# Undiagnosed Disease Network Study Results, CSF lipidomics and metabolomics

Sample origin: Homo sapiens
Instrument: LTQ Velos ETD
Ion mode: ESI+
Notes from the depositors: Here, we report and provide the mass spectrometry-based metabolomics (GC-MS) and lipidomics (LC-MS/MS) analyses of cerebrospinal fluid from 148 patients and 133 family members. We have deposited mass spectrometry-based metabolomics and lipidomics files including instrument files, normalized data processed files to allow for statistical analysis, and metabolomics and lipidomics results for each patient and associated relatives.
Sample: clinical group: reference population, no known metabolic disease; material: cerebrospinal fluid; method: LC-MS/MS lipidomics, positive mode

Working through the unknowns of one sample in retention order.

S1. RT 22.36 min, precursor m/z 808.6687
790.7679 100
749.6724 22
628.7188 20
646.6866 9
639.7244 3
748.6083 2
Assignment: Best ion formula, uncertain: C48H90NO8+. A better scan would help confirm this. Some main peaks are unassigned, so the spectrum may be mixed.

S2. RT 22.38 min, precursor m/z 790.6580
610.6479 100 C40H84NO2+
628.6741 37 C44H86N+
262.2998 33
612.6555 12
264.2858 6
598.6475 3
Assignment: Best ion formula, uncertain: C48H88NO7+. (p = 0.53)

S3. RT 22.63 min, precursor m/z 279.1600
149.0241 100 C8H5O3+
279.1574 8 C16H23O4+ (precursor)
219.1874 2
Assignment: C16H23O4+; most likely C16H22O4 as [M+H]+. No structure assigned. Likely class: Benzene and substituted derivatives. (p = 0.86).
Chance of each structure for C16H22O4 [M+H]+: Dibutyl phthalate, CCCCOC(=O)c1ccccc1C(=O)OCCCC: 34% | Diisobutyl phthalate, CC(C)COC(=O)c1ccccc1C(=O)OCC(C)C: 5% | Octyl hydrogen phthalate, CCCCCCCCOC(=O)c1ccccc1C(=O)O: 5% | not listed: 56%

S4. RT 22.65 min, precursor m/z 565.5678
310.3118 100 C20H40NO+
282.2806 97 C18H36NO+
299.3074 46 C18H39N2O+
327.3386 46 C20H43N2O+
281.2968 27 C18H37N2+
309.3282 27 C20H41N2+
565.5692 5 C36H73N2O2+ (precursor)
Assignment: Likely N-[2-(hexadecanoylamino)ethyl]octadecanamide, CCCCCCCCCCCCCCCCCC(=O)NCCNC(=O)CCCCCCCCCCCCCCC or a close isomer (C36H72N2O2, [M+H]+). Likely class: Fatty Acyls. (p = 0.73).
Chance of each structure for C36H72N2O2 [M+H]+: N-[2-(hexadecanoylamino)ethyl]octadecanamide, CCCCCCCCCCCCCCCCCC(=O)NCCNC(=O)CCCCCCCCCCCCCCC: 73% | not listed: 27%

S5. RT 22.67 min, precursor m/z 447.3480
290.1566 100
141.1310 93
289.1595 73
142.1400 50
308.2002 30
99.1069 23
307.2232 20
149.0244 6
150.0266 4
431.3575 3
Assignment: Best ion formula, uncertain: C28H47O4+. Some main peaks are unassigned, so the spectrum may be mixed.

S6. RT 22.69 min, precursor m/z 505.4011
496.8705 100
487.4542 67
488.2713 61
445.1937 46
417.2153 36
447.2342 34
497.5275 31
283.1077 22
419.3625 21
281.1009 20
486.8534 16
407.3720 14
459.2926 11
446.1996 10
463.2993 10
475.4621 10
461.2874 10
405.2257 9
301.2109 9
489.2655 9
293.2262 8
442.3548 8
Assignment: Best ion formula, uncertain: C30H53N2O4+. A better scan would help confirm this.

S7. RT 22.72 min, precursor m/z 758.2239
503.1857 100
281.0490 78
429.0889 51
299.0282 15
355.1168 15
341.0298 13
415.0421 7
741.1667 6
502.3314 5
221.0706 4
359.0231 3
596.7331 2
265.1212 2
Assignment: Likely siloxane background ion. A better scan would help confirm this. (p = 0.93)

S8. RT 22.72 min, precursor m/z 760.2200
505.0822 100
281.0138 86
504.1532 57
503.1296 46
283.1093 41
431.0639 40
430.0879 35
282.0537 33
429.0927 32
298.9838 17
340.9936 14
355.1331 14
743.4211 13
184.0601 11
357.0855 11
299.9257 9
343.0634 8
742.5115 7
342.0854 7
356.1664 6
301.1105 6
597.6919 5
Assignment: Likely siloxane background ion. A better scan would help confirm this. (p = 0.93)

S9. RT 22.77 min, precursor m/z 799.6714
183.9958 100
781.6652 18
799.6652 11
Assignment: Best ion formula, uncertain: C46H92N2O6P+. A better scan would help confirm this.

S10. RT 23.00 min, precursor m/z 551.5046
551.5059 100 C35H67O4+ (precursor)
95.0857 31 C7H11+
109.1016 24 C8H13+
239.2381 16 C16H31O+
123.1174 14 C9H15+
97.1014 10 C7H13+
137.1332 8 C10H17+
111.1172 5 C8H15+
211.2068 5 C14H27O+
151.1489 3 C11H19+
221.2276 3 C16H29+
267.2696 3 C18H35O+
125.1330 2 C9H17+
165.1647 2 C12H21+
193.1961 1
179.1804 1
Assignment: Composition C35H67O4+; not identified further. Likely class: Glycerolipids. (p = 1.00)

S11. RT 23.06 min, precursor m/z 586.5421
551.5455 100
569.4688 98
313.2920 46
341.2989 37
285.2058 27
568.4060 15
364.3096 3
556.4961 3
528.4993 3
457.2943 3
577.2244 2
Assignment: Best ion formula, uncertain: C35H72NO5+. Some main peaks are unassigned, so the spectrum may be mixed.

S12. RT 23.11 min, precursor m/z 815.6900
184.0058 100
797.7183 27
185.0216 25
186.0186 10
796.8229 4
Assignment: Best ion formula, uncertain: C47H94N2O6P+. The selected precursor is its M+2 isotope peak.

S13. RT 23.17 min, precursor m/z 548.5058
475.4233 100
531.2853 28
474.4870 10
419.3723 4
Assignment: Composition C35H66NO3+; not identified further. A better scan would help confirm this. Some main peaks are unassigned, so the spectrum may be mixed.

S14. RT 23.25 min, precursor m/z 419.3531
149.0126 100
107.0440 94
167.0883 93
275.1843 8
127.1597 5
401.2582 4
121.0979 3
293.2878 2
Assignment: Best ion formula, uncertain: C27H47O3+. A better scan would help confirm this. Some main peaks are unassigned, so the spectrum may be mixed.

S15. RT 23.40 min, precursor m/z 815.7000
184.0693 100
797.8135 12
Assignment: Composition C47H96N2O6P+; not identified further. A better scan would help confirm this.

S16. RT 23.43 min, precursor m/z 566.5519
282.2909 100
310.3473 62 C21H44N+
300.3264 30 C19H42NO+
328.3538 18
309.6711 4
Assignment: Tentatively the lipid Cer 36:1;O2 (C36H71NO3, [M+H]+). (p = 0.60)

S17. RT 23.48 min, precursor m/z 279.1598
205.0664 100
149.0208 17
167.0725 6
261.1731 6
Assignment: Composition C16H23O4+; not identified further. A better scan would help confirm this. Some main peaks are unassigned, so the spectrum may be mixed.

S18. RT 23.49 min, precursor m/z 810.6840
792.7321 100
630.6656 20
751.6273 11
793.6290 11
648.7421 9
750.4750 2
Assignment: Best ion formula, uncertain: C48H92NO8+. Some main peaks are unassigned, so the spectrum may be mixed.

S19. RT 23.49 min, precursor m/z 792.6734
262.2542 100 C18H32N+
250.2543 11 C17H32N+
280.2648 11 C18H34NO+
264.2697 6 C18H34N+
614.6266 4 C42H80NO+
630.6212 4
612.6107 3
368.3906 3
Assignment: Tentatively the lipid HexCer 42:2;O2 (C48H91NO8, [M+H-H2O]+). (p = 0.61)

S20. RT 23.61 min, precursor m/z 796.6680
616.6779 100 C43H86N+
634.6964 47
796.6740 33 C47H90NO8+ (precursor)
618.6774 9
604.6498 5
264.2932 2
Assignment: C47H90NO8+; most likely C47H89NO8 as [M+H]+. No structure assigned. Likely class: Sphingolipids. A better scan would help confirm this. (p = 0.92)

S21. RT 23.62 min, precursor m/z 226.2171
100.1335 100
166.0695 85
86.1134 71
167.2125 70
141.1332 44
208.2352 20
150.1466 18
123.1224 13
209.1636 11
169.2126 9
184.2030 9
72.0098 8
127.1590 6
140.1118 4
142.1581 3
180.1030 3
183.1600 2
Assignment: Best ion formula, uncertain: C14H28NO+. A better scan would help confirm this.

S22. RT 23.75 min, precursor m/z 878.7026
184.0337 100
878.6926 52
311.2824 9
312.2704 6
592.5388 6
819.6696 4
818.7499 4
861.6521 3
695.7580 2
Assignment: Best ion formula, uncertain: C52H97NO7P+. A better scan would help confirm this. Some main peaks are unassigned, so the spectrum may be mixed.
